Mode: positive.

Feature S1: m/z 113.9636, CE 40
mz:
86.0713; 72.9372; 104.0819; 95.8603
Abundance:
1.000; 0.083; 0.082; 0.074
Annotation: Likely iron adduct ion: FeC2H4NO+. This scan alone may not settle the call. The spectrum may be mixed. tR 1.0 min.

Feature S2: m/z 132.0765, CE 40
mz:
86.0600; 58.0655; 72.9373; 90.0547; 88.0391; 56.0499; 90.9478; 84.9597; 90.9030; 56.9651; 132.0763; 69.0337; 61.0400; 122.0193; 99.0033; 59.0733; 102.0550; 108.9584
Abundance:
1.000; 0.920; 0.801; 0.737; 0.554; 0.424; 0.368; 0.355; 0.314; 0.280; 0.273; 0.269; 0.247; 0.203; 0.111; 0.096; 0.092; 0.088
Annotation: Ion C4H10N3O2+, likely [M+H]+ of C4H9N3O2; structure open. The spectrum may be mixed. tR 1.0 min.

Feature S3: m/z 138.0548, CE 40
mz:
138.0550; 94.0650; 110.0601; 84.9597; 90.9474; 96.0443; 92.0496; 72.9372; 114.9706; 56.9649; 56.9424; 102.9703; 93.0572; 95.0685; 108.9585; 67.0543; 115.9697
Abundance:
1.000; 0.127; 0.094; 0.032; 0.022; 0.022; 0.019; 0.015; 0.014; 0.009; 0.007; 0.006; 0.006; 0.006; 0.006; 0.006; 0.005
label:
precursor; C6H8N+ loss of CO2; C6H8NO+ loss of CO; -; -; C5H6NO+ loss of C2H2O; C6H6N+ loss of CH2O2; -; -; -; -; -; -; -; -; C5H7+ loss of C2HNO2; -
Annotation: Composition C7H8NO2+; not identified further. This scan alone may not settle the call. tR 0.9 min.

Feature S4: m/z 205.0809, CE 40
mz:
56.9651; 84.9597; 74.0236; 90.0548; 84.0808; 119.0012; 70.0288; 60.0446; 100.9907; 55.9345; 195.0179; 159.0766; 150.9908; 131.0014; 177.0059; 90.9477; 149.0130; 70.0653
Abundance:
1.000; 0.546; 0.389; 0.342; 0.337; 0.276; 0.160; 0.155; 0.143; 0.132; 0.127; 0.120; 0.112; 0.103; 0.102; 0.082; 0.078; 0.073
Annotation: Losses from the precursor: CH2O2 to 159.0766. tR 1.0 min.

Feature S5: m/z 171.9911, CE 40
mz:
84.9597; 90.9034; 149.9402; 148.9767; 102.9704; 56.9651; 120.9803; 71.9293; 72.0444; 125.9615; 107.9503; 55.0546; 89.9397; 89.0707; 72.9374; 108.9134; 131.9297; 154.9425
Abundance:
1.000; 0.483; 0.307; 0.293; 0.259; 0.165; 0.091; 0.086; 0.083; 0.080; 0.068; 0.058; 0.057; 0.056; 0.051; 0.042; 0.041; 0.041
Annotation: Reads as inorganic or metal-containing ion. tR 1.0 min.

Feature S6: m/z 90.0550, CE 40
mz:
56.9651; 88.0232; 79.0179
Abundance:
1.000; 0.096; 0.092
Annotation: Best ion formula, uncertain: C3H8NO2+. Some main peaks are unassigned, so the spectrum may be mixed. The spectrum may be mixed. tR 1.0 min.

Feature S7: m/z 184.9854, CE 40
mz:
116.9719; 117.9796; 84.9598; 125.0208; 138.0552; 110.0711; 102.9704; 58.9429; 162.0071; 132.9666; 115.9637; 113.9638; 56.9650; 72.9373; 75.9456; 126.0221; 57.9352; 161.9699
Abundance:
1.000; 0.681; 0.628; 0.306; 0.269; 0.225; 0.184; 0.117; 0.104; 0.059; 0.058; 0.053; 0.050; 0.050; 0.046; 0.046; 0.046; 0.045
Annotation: Reads as inorganic or metal-containing ion. tR 1.0 min.

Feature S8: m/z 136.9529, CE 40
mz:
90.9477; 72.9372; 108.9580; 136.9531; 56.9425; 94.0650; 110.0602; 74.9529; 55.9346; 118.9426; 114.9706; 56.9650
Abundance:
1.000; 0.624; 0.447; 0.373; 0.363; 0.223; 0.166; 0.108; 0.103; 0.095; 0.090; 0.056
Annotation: Reads as inorganic or metal-containing ion. tR 1.0 min.

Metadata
Organism: Canis lupus familiaris
Instrument: Thermo Q Exactive Orbitrap
Material: serum
This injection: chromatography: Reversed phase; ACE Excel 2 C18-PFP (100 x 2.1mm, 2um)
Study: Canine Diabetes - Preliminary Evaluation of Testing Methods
